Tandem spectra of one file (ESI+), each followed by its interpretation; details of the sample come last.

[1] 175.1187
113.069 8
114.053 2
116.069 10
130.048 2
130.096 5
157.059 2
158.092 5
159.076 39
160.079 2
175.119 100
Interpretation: Peaks explained: 158.092 C6H12N3O2+, 130.096 C5H12N3O+. The ion is C6H15N4O2+. Observed at 0.3 min.

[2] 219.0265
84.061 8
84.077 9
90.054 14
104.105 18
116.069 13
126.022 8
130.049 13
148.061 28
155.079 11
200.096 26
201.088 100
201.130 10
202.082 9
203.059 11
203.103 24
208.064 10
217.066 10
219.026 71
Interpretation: Low-mass fragments fit 130.049 C5H8NO3+. Observed at 0.3 min.

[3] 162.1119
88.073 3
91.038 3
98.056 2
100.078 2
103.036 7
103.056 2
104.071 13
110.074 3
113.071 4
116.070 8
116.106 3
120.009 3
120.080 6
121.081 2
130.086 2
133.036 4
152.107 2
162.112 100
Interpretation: The ion is C7H16NO3+. A better scan would help confirm this. Observed at 0.3 min.

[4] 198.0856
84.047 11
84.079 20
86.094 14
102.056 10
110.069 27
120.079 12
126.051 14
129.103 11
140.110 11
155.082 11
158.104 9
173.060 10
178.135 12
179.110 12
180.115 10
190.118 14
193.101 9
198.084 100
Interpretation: Best ion formula, uncertain: C6H13N3NaO3+. A better scan would help confirm this. Observed at 0.3 min.

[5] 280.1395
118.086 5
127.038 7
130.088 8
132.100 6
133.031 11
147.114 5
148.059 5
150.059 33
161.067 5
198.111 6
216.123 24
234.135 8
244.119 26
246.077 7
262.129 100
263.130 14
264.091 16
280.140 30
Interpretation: The ion is C11H22NO7+. A better scan would help confirm this. Observed at 0.4 min.

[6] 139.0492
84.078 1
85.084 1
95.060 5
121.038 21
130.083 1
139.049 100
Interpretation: Mass differences fit H2O to 121.038, CO2 to 95.060. Low-mass fragments fit 95.060 C5H7N2+. Observed at 0.4 min.

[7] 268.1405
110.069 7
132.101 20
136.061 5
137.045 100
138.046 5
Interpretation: Best ion formula, uncertain: C10H22NO7+. This ion alone may not settle the call. (p = 0.50). Observed at 0.5 min.

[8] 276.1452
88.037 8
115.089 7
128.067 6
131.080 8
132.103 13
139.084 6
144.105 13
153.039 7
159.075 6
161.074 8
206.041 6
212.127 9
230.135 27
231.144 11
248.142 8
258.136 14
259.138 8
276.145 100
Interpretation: Mass differences fit CH2O2 + H2O to 212.127. Observed at 0.5 min.

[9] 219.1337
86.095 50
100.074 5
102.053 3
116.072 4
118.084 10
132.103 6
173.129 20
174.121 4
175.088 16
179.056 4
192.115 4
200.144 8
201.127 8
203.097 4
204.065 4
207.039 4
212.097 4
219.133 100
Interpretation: Best ion formula, uncertain: C9H19N2O4+. Observed at 0.6 min.

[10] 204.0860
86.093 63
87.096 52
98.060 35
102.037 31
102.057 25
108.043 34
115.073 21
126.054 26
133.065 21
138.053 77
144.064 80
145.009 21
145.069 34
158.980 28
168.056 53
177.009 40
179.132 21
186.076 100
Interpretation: Peaks explained: 186.076 C8H12NO4+, 98.060 C5H8NO+. Best ion formula, uncertain: C8H14NO5+. Much of the strong signal is not assigned to this ion. Observed at 0.6 min.

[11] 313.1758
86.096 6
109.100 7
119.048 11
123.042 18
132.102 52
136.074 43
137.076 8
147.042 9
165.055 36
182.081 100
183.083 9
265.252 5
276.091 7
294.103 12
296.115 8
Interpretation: Low-mass fragments fit 132.102 C6H14NO2+, 109.100 C8H13+, 86.096 C5H12N+. Observed at 0.6 min.

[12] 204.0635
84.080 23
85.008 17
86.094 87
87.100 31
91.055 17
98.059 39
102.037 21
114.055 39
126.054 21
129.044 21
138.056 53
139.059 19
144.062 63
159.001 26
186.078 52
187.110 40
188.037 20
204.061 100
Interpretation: The ion is C9H11NNaO3+. This ion alone may not settle the call. Observed at 0.6 min.

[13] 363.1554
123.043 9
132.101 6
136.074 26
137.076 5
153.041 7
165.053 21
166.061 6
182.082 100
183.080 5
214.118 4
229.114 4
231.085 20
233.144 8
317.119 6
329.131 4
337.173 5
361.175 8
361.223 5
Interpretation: The ion is C18H23N2O6+. A better scan would help confirm this. Observed at 0.6 min.

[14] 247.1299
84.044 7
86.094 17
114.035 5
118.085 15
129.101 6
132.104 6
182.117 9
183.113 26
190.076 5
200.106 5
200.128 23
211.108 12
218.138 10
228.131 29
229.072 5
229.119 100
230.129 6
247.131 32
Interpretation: Best ion formula, uncertain: C10H19N2O5+. A better scan would help confirm this. Observed at 0.6 min.

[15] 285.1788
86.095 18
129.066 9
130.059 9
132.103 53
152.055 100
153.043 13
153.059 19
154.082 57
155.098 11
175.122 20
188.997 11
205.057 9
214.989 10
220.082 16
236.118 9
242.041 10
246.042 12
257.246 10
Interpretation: The ion is C12H26N2NaO4+. This ion alone may not settle the call. Observed at 0.6 min.

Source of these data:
Organism: Mus musculus
Acquired on: maXis
Study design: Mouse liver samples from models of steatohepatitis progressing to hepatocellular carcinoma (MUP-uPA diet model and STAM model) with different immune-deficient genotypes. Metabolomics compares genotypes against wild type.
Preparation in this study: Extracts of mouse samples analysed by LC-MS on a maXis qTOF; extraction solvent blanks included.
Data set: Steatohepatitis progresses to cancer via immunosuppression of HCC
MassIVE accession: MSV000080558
